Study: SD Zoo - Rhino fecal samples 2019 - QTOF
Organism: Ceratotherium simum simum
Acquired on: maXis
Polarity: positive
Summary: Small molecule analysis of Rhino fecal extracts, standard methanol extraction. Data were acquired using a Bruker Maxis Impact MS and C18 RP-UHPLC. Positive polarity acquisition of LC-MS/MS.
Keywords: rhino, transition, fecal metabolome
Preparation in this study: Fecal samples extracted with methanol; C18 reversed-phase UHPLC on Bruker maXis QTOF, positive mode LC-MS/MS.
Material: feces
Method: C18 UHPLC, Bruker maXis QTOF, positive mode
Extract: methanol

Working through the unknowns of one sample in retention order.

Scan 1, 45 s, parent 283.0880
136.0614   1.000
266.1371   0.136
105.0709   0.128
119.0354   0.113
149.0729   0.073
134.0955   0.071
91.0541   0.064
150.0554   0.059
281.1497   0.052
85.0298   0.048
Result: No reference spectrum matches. No confident formula. By mass alone: 91.0541 C7H7+.

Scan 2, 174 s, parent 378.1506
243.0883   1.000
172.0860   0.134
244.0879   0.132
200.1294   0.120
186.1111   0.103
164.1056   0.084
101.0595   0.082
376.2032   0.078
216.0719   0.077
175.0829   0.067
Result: Best ion formula, uncertain: C17H21N4O6+. What was isolated is the M+1 isotope of that ion.

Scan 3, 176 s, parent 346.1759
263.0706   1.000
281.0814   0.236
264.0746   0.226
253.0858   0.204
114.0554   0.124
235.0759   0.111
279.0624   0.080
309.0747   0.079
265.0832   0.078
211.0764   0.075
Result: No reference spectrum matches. No confident formula. By mass alone: 114.0554 C5H8NO2+.

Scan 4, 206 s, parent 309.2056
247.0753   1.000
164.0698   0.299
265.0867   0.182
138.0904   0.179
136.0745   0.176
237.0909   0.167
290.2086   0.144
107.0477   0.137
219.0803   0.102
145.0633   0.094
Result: Best ion formula, uncertain: C18H29O4+. This spectrum alone may not be enough to confirm it. Some main peaks are unassigned, so the spectrum may be mixed.

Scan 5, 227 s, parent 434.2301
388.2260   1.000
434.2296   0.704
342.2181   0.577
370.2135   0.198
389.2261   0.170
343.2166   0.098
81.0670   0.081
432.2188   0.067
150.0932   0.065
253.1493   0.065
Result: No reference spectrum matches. No confident formula. Neutral losses: CH2O2 to 388.2260, CH2O2 + H2O to 370.2135.
